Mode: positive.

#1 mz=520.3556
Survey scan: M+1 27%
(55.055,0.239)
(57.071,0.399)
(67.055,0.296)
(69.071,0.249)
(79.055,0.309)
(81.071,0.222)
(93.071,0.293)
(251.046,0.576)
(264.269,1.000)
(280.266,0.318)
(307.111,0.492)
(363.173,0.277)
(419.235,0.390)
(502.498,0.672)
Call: Tentative composition C30H51NO4P+. tR 102 s. CE 40.

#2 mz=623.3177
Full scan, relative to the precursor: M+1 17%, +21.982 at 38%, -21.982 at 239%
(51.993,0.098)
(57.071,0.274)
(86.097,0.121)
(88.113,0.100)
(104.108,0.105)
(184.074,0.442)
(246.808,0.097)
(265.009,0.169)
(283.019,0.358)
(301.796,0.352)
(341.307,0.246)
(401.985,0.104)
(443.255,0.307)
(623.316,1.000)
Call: Fragments with one fitting formula: 104.108 C5H14NO+, 88.113 C5H14N+, 86.097 C5H12N+. No formula scored well. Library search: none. tR 100 s. CE 40.

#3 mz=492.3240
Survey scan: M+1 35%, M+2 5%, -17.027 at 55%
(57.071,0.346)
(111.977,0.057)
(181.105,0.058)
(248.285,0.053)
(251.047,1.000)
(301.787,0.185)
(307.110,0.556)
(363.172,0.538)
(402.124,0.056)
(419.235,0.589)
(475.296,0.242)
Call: The ion is C28H47NO4P+. This ion alone may not settle the call. tR 102 s. CE 40.

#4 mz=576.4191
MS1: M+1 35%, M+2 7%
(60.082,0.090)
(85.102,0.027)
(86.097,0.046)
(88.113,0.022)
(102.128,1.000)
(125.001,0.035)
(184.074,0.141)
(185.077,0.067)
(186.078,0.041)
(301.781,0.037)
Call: Fragments with one fitting formula: 102.128 C6H16N+, 60.082 C3H10N+. No formula scored well. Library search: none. tR 102 s. CE 40.

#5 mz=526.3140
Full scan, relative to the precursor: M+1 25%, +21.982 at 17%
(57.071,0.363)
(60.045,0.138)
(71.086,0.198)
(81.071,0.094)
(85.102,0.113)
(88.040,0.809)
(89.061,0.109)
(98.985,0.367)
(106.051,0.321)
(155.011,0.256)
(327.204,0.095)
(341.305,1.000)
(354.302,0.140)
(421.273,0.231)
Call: The ion is C24H49NO9P+. Class: Glycerophospholipids. (p = 1.00). tR 102 s. CE 40.
Peaks: 57.071: C4H9+ | 60.045: C2H6NO+ | 71.086: C5H11+ | 81.071: C6H9+ | 85.102: C6H13+ | 88.040: C3H6NO2+ | 89.061: C4H9O2+ | 98.985: H4O4P+ | 106.051: C3H8NO3+ | 155.011: C3H8O5P+ | 354.302: C21H40NO3+ loss of C3H9O6P | 421.273: C21H42O6P+ loss of C3H7NO3

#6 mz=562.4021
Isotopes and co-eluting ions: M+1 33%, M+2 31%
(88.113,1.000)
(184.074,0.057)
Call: Fragments with one fitting formula: 88.113 C5H14N+. Tentative formulas, best first: C33H57NO4P+ (score 0.26, explains 79%). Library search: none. tR 101 s. CE 40.

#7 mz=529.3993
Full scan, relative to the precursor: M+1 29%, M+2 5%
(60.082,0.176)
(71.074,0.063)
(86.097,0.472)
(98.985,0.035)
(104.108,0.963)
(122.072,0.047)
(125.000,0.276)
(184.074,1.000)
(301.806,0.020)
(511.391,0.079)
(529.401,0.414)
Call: Fragments with one fitting formula: 104.108 C5H14NO+, 86.097 C5H12N+. No formula scored well. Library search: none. tR 101 s. CE 40.

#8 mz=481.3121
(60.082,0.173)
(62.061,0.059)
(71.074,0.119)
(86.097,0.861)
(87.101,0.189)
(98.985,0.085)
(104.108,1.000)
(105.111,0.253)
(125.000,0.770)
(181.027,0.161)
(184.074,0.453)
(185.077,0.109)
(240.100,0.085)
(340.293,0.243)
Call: The ion is C23H47NO7P+. Class: Glycerophospholipids. What was isolated is the M+1 isotope of that ion. (p = 0.98) The spectrum may be mixed. tR 102 s. CE 40.

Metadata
Sample origin: Homo sapiens; Rickettsia parkeri
MS platform: Thermo Q Exactive HF hybrid Orbitrap
Time: 4 days
Strain: A549
Material: A549 cells
Treatment: Rickettsia parkeri infection
Data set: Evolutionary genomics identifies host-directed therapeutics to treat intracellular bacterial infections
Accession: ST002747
